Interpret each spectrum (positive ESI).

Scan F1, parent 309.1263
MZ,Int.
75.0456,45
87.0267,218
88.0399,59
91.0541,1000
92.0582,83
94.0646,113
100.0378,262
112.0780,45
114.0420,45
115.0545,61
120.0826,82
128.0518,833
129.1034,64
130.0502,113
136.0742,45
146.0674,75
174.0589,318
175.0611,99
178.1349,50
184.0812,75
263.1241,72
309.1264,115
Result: Likely benzylpenilloic acid, CC1(C)SC(CNC(=O)Cc2ccccc2)NC1C(=O)O (C15H20N2O3S, [M+H]+). Likely class: Carboxylic acids and derivatives. Estimated probability 0.71. tR 2.5 min.
Peaks:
  m/z 75.0456 C3H7O2+
  m/z 87.0267 C4H7S+
  m/z 88.0399 C3H6NO2+
  m/z 91.0541 C7H7+ benzyl/tropylium
  m/z 94.0646 C6H8N+
  m/z 115.0545 C9H7+
  m/z 128.0518 C6H10NS+
  m/z 129.1034 C6H13N2O+
  m/z 130.0502 C5H8NO3+
  m/z 174.0589 C7H12NO2S+ from *CC1NC(C(=O)O)C(C)(C)S1
  m/z 263.1241 C14H19N2OS+ loss of CH2O2
  m/z 309.1264 C15H21N2O3S+ precursor
Chance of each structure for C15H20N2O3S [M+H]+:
  benzylpenilloic acid, CC1(C)SC(CNC(=O)Cc2ccccc2)NC1C(=O)O, p=0.71
  something else, p=0.29

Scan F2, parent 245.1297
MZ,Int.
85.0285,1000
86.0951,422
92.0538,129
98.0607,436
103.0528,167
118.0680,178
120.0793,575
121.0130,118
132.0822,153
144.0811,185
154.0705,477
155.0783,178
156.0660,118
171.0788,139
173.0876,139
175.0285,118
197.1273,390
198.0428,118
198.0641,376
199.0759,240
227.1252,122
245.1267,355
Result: Best ion formula, uncertain: C14H17N2O2+. Estimated probability 0.68. tR 2.6 min.
Peaks:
  m/z 85.0285 C4H5O2+
  m/z 86.0951 C5H12N+
  m/z 98.0607 C5H8NO+
  m/z 103.0528 C8H7+
  m/z 120.0793 C8H10N+
  m/z 132.0822 C9H10N+
  m/z 144.0811 C10H10N+
  m/z 199.0759 C13H11O2+ loss of CH6N2
  m/z 245.1267 C14H17N2O2+ precursor
Chance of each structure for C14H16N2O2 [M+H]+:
  cyclo(L-Phe-D-Pro), O=C1NC(Cc2ccccc2)C(=O)N2CCCC12, p=0.35
  something else, p=0.65

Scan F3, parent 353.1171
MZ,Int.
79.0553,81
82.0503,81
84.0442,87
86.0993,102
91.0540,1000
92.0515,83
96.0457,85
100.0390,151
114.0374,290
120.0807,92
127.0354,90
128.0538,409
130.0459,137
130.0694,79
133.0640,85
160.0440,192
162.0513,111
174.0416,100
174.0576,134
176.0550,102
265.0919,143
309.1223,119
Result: Tentatively Benzylpenicilloic acid, CC1(C)SC(C(NC(=O)Cc2ccccc2)C(=O)O)NC1C(=O)O (C16H20N2O5S, [M+H]+). A better scan would help confirm this. Estimated probability 0.60. tR 2.6 min.
Peaks:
  m/z 79.0553 C6H7+
  m/z 84.0442 C4H6NO+
  m/z 91.0540 C7H7+
  m/z 92.0515 C3H10NS+
  m/z 96.0457 C5H6NO+
  m/z 100.0390 C4H6NO2+
  m/z 114.0374 C5H8NS+
  m/z 120.0807 C8H10N+
  m/z 128.0538 C6H10NS+
  m/z 130.0694 C6H12NS+
  m/z 133.0640 C9H9O+
  m/z 160.0440 C6H10NO2S+
  m/z 174.0416 C6H8NO5+
  m/z 174.0576 C7H12NO2S+
  m/z 176.0550 C6H10NO5+
  m/z 265.0919 C14H17O3S+ loss of C2H4N2O2
Chance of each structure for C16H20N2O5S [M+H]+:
  Benzylpenicilloic acid, CC1(C)SC(C(NC(=O)Cc2ccccc2)C(=O)O)NC1C(=O)O, p=0.60
  something else, p=0.40

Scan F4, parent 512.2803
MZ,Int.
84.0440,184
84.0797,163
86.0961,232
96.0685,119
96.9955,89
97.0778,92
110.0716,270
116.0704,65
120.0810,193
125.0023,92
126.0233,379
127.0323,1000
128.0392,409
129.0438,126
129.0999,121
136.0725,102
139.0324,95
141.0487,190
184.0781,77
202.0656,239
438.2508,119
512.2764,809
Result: Small ions: 116.0704 C5H10NO2+, 86.0961 C5H12N+, 84.0797 C5H10N+. tR 2.6 min.

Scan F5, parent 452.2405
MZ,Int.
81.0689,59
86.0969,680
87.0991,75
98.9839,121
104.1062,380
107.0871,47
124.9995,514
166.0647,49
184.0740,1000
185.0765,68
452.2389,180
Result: Best ion formula, uncertain: C20H39NO8P+. Estimated probability 0.88. tR 2.6 min.
Peaks:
  m/z 81.0689 C6H9+
  m/z 86.0969 C5H12N+
  m/z 98.9839 H4O4P+
  m/z 104.1062 C5H14NO+
  m/z 107.0871 C8H11+
  m/z 124.9995 C2H6O4P+
  m/z 166.0647 C12H8N+
  m/z 452.2389 C20H39NO8P+ precursor

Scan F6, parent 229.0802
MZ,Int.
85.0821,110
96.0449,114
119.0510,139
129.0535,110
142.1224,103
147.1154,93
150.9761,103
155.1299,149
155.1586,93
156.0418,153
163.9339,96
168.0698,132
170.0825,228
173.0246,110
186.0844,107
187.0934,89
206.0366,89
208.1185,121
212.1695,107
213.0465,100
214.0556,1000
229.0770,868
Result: Formula candidates: C13H13N2S+ 0.10. tR 2.6 min.

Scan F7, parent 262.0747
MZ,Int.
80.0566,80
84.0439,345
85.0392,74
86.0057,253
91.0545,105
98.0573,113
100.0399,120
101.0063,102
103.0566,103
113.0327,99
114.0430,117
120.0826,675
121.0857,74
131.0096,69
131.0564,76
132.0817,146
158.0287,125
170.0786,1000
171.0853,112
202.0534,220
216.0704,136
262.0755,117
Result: Mass differences fit CH2O2 to 216.0704, C2H4O2 to 202.0534. Small ions: 132.0817 C9H10N+, 100.0399 C4H6NO2+, 91.0545 C7H7+. tR 2.7 min.

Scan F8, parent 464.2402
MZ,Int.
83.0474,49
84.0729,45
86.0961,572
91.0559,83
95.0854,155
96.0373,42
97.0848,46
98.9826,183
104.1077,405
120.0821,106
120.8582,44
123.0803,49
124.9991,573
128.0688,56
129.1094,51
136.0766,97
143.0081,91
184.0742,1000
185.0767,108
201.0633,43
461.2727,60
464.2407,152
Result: Small ions: 104.1077 C5H14NO+, 86.0961 C5H12N+. Formula candidates: C23H34N3O7+ 0.10. tR 2.7 min.

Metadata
The study covers: Mus musculus, Trypanosoma cruzi
MS platform: maXis
Title: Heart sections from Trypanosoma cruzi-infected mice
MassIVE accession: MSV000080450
